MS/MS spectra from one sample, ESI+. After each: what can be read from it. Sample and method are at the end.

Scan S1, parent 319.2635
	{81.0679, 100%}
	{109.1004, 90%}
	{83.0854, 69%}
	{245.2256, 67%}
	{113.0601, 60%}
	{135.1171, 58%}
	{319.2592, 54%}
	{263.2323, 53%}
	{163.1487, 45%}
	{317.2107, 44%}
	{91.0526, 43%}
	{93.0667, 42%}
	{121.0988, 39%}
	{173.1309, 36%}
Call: By mass alone: 109.1004 C8H13+, 83.0854 C6H11+. No confident formula. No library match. RT 4.3 min.

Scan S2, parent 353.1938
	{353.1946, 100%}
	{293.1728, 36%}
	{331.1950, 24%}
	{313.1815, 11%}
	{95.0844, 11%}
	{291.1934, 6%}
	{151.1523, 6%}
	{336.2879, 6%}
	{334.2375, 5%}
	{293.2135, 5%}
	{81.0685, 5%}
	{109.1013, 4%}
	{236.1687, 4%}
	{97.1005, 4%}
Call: Neutral losses: C2H4O2 to 293.1728. By mass alone: 109.1013 C8H13+, 97.1005 C7H13+, 95.0844 C7H11+. No confident formula. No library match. RT 4.3 min.

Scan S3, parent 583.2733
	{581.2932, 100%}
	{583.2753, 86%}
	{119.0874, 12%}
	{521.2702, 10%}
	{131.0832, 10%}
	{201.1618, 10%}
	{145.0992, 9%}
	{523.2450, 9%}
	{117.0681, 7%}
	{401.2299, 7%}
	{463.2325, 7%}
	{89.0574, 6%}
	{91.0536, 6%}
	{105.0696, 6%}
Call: By mass alone: 105.0696 C8H9+, 91.0536 C7H7+. No confident formula. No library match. RT 4.3 min.

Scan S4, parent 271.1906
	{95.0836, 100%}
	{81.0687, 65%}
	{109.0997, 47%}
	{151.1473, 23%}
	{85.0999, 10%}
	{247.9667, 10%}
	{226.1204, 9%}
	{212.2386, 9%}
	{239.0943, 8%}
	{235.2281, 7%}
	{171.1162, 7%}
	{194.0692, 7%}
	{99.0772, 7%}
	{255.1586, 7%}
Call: Ion C15H27O4+, likely [M+H]+ of C15H26O4; structure open. This scan alone may not settle the call. Estimated probability 0.88. RT 4.3 min.
Peak assignments: m/z 81.0687 C6H9+; m/z 85.0999 C6H13+; m/z 109.0997 C8H13+; m/z 151.1473 C11H19+; m/z 171.1162 C13H15+; m/z 255.1586 C14H23O4+ (loss of CH4)

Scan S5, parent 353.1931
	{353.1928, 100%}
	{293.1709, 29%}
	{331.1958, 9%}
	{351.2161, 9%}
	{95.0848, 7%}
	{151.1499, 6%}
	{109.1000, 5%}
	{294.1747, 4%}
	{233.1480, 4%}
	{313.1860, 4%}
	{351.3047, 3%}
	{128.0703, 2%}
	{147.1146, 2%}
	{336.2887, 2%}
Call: Composition C17H30NaO6+; not identified further. This scan alone may not settle the call. Estimated probability 0.93. RT 4.4 min.
Peak assignments: m/z 95.0848 C7H11+; m/z 109.1000 C8H13+; m/z 293.1709 C15H26NaO4+ (loss of C2H4O2); m/z 353.1928 C17H30NaO6+ precursor

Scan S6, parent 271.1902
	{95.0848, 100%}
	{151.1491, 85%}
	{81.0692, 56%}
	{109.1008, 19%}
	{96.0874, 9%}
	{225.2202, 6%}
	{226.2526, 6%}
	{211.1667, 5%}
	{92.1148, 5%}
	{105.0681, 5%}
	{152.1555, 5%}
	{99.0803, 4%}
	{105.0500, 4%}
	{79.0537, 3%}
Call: Composition C15H27O4+; not identified further. This scan alone may not settle the call. Estimated probability 0.93. RT 4.4 min.
Peak assignments: m/z 81.0692 C6H9+; m/z 95.0848 C7H11+; m/z 99.0803 C6H11O+; m/z 109.1008 C8H13+

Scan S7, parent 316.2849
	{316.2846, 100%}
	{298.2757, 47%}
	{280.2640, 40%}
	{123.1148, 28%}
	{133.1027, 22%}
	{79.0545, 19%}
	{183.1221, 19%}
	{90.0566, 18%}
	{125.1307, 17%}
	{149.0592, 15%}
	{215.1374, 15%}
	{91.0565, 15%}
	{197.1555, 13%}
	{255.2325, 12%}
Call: Composition C18H38NO3+; not identified further. This scan alone may not settle the call. RT 4.4 min.

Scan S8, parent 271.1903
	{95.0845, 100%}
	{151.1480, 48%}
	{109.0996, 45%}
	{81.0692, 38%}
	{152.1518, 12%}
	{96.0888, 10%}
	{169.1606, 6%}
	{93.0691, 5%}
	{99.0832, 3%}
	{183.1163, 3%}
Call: Composition C15H27O4+; not identified further. This scan alone may not settle the call. Estimated probability 0.93. RT 4.4 min.
Peak assignments: m/z 81.0692 C6H9+; m/z 93.0691 C7H9+; m/z 95.0845 C7H11+; m/z 151.1480 C11H19+

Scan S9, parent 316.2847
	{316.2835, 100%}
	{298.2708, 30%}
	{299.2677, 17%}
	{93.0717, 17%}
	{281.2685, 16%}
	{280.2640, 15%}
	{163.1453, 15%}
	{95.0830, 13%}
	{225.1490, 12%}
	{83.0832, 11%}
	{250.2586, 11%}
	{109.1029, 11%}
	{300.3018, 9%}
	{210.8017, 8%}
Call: Tentative composition C18H38NO3+. RT 4.4 min.

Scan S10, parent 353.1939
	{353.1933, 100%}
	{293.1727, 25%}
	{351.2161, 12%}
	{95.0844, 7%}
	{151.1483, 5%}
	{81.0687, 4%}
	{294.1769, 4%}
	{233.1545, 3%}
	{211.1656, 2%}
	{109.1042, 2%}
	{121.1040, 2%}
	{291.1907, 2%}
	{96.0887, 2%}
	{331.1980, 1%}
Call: Composition C17H30NaO6+; not identified further. This scan alone may not settle the call. Estimated probability 0.92. RT 4.4 min.
Peak assignments: m/z 81.0687 C6H9+; m/z 95.0844 C7H11+; m/z 151.1483 C11H19+; m/z 211.1656 C11H24NaO2+; m/z 291.1907 C16H28NaO3+ (loss of CH2O3); m/z 293.1727 C17H25O4+ (loss of H5NaO2); m/z 353.1933 C17H30NaO6+ precursor

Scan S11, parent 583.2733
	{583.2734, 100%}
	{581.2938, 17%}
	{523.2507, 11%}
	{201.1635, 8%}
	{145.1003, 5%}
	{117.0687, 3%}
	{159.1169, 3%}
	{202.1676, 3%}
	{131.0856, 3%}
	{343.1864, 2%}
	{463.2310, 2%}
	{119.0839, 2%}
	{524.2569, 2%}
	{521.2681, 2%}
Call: Tentative composition C27H44NaO12+. Another ion of the same compound would help confirm this. Estimated probability 0.51. RT 4.4 min.
Peak assignments: m/z 117.0687 C9H9+; m/z 131.0856 C10H11+; m/z 145.1003 C11H13+; m/z 159.1169 C12H15+; m/z 201.1635 C15H21+; m/z 343.1864 C19H28NaO4+; m/z 463.2310 C25H35O8+; m/z 521.2681 C26H42NaO9+ (loss of CH2O3); m/z 583.2734 C27H44NaO12+ precursor

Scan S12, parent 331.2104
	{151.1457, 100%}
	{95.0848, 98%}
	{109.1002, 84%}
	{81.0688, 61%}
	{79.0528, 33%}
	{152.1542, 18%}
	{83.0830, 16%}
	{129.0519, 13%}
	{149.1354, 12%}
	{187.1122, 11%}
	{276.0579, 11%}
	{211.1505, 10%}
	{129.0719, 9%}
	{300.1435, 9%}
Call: Neutral losses: C6H12O6 to 151.1457. By mass alone: 109.1002 C8H13+, 95.0848 C7H11+. No confident formula. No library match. RT 4.4 min.

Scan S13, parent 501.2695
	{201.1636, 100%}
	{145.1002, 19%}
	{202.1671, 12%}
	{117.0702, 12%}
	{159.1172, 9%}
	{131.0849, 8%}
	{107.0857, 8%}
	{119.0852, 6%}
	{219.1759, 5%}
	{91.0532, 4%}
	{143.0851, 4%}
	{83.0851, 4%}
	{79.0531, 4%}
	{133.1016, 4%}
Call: Tentative composition C25H41O10+. Estimated probability 0.88. RT 4.4 min.
Peak assignments: m/z 79.0531 C6H7+; m/z 83.0851 C6H11+; m/z 91.0532 C7H7+; m/z 107.0857 C8H11+; m/z 117.0702 C9H9+; m/z 119.0852 C9H11+; m/z 131.0849 C10H11+; m/z 143.0851 C11H11+; m/z 145.1002 C11H13+; m/z 201.1636 C15H21+

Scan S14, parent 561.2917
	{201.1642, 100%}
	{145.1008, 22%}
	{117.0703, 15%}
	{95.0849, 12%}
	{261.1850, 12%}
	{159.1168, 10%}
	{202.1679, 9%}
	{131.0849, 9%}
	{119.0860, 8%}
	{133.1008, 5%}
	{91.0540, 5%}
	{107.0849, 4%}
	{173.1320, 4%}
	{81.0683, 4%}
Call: By mass alone: 145.1008 C11H13+, 131.0849 C10H11+, 95.0849 C7H11+. No confident formula. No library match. RT 4.4 min.

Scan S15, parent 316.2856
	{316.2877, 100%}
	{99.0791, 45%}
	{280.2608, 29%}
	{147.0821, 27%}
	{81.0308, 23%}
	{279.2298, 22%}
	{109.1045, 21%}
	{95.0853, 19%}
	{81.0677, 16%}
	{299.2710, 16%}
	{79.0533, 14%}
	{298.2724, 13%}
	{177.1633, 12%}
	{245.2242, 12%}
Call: By mass alone: 95.0853 C7H11+, 79.0533 C6H7+. No confident formula. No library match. RT 4.4 min.

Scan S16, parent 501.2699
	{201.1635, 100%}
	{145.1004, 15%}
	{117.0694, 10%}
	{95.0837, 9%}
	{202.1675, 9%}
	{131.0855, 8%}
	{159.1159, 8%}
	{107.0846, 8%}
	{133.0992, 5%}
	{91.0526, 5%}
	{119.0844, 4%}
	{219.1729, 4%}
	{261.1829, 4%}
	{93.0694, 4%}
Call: Tentative composition C25H41O10+. Estimated probability 0.88. RT 4.4 min.
Peak assignments: m/z 107.0846 C8H11+; m/z 117.0694 C9H9+; m/z 119.0844 C9H11+; m/z 131.0855 C10H11+; m/z 145.1004 C11H13+; m/z 159.1159 C12H15+; m/z 201.1635 C15H21+

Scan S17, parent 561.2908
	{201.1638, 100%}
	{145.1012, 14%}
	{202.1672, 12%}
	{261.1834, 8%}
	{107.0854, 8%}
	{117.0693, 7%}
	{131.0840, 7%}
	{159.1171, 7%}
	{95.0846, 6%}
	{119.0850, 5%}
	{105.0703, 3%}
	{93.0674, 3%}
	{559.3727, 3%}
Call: By mass alone: 119.0850 C9H11+, 117.0693 C9H9+, 107.0854 C8H11+, 95.0846 C7H11+. No confident formula. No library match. RT 4.4 min.

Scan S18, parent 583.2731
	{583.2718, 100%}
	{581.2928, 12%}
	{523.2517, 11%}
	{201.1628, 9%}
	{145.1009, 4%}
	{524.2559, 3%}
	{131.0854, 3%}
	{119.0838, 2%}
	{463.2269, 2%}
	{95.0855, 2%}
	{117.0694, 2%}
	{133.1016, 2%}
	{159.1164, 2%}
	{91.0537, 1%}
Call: Tentative composition C27H44NaO12+. Another ion of the same compound would help confirm this. Estimated probability 0.52. RT 4.4 min.
Peak assignments: m/z 91.0537 C7H7+; m/z 95.0855 C7H11+; m/z 117.0694 C9H9+; m/z 131.0854 C10H11+; m/z 133.1016 C10H13+; m/z 145.1009 C11H13+; m/z 159.1164 C12H15+; m/z 201.1628 C15H21+; m/z 463.2269 C23H36NaO8+; m/z 523.2517 C27H39O10+ (loss of H5NaO2); m/z 583.2718 C27H44NaO12+ precursor

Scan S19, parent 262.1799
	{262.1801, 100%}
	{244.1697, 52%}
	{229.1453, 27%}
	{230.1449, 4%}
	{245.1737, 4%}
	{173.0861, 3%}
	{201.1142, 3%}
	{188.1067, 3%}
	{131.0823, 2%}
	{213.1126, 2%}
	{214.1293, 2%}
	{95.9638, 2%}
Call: Ion C16H24NO2+, likely [M+H]+ of C16H23NO2; structure open. RT 4.4 min.

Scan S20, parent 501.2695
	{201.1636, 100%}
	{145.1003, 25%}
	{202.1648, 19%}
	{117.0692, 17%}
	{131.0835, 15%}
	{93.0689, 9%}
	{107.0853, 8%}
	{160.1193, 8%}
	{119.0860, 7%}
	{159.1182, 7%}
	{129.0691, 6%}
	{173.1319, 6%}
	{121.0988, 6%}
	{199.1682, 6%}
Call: Ion C25H41O10+, likely [M+H]+ of C25H40O10; structure open. Estimated probability 0.80. RT 4.4 min.
Peak assignments: m/z 93.0689 C7H9+; m/z 107.0853 C8H11+; m/z 117.0692 C9H9+; m/z 119.0860 C9H11+; m/z 129.0691 C10H9+; m/z 145.1003 C11H13+; m/z 173.1319 C13H17+; m/z 199.1682 C12H23O2+; m/z 201.1636 C15H21+

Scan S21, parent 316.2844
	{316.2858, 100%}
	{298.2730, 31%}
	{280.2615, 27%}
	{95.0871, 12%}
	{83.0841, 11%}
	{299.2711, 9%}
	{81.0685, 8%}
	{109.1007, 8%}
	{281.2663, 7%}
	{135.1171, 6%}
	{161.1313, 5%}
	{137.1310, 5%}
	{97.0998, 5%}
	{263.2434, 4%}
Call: Neutral losses: H2O to 298.2730, 2 H2O to 280.2615. By mass alone: 109.1007 C8H13+. No confident formula. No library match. RT 4.5 min.

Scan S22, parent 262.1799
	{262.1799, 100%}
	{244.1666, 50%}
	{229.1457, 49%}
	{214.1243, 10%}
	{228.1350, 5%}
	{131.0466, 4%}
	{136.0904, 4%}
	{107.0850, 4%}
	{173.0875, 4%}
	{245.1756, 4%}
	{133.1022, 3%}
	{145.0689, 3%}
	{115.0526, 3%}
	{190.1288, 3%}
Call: Composition C16H24NO2+; not identified further. This scan alone may not settle the call. RT 4.5 min.

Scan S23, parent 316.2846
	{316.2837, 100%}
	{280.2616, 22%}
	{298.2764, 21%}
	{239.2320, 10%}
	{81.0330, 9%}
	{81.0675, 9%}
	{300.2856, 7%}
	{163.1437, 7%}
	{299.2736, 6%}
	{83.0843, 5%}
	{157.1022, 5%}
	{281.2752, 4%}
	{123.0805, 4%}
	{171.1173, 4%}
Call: Composition C18H38NO3+; not identified further. RT 4.5 min.

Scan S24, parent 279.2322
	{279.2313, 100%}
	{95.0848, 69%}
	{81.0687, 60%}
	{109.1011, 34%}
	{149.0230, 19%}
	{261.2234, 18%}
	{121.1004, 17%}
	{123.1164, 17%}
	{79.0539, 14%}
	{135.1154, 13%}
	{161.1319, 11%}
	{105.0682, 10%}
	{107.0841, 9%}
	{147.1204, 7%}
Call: Composition C18H31O2+; not identified further. This scan alone may not settle the call. Estimated probability 0.96. RT 4.5 min.
Peak assignments: m/z 79.0539 C6H7+; m/z 81.0687 C6H9+; m/z 95.0848 C7H11+; m/z 107.0841 C8H11+; m/z 109.1011 C8H13+; m/z 121.1004 C9H13+; m/z 123.1164 C9H15+; m/z 135.1154 C10H15+; m/z 161.1319 C12H17+; m/z 279.2313 C18H31O2+ precursor

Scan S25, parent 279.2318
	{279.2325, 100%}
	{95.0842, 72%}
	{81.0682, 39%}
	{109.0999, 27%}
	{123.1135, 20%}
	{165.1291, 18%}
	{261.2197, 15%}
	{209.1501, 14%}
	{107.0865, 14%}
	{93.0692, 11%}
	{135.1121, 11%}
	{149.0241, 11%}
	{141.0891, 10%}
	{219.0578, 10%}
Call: Neutral losses: H2O to 261.2197. By mass alone: 93.0692 C7H9+. No confident formula. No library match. RT 4.5 min.

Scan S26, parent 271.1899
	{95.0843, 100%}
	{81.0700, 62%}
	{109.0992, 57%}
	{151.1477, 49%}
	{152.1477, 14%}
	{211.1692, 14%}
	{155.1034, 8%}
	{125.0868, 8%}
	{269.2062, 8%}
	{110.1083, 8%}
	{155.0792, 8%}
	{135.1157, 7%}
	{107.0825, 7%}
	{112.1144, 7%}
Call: Tentative composition C15H27O4+. This scan alone may not settle the call. Estimated probability 0.84. RT 4.6 min.
Peak assignments: m/z 81.0700 C6H9+; m/z 95.0843 C7H11+; m/z 135.1157 C10H15+; m/z 151.1477 C11H19+; m/z 211.1692 C13H23O2+ (loss of C2H4O2)

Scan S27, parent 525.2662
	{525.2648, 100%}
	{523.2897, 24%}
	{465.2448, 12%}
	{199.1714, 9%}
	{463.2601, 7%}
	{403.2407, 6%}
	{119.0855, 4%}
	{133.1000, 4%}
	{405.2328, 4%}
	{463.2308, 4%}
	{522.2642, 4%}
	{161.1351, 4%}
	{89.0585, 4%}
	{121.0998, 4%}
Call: Neutral losses: C2H4O2 to 465.2448. By mass alone: 133.1000 C10H13+, 119.0855 C9H11+. No confident formula. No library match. RT 4.6 min.

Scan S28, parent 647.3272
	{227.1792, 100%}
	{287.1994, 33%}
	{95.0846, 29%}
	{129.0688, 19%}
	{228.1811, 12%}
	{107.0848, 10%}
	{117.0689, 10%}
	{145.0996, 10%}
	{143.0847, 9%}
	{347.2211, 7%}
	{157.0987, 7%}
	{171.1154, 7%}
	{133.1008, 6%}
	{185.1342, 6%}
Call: Tentative composition C31H51O14+. Another ion of the same compound would help confirm this. Estimated probability 0.70. RT 4.6 min.
Peak assignments: m/z 95.0846 C7H11+; m/z 107.0848 C8H11+; m/z 117.0689 C9H9+; m/z 129.0688 C10H9+; m/z 133.1008 C10H13+; m/z 143.0847 C11H11+; m/z 145.0996 C11H13+; m/z 171.1154 C13H15+; m/z 227.1792 C17H23+; m/z 287.1994 C19H27O2+; m/z 347.2211 C21H31O4+

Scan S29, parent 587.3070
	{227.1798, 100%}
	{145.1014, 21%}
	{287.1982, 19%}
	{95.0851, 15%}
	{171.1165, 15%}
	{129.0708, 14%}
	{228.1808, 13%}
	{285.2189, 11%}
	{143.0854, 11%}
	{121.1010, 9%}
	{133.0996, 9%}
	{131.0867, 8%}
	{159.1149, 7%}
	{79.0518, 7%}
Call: Tentative composition C29H47O12+. This scan alone may not settle the call. RT 4.6 min.

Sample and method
Organism: Homo sapiens
Acquired on: maXis
Sample: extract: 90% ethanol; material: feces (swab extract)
Study: AMG 500 09202016
Keywords: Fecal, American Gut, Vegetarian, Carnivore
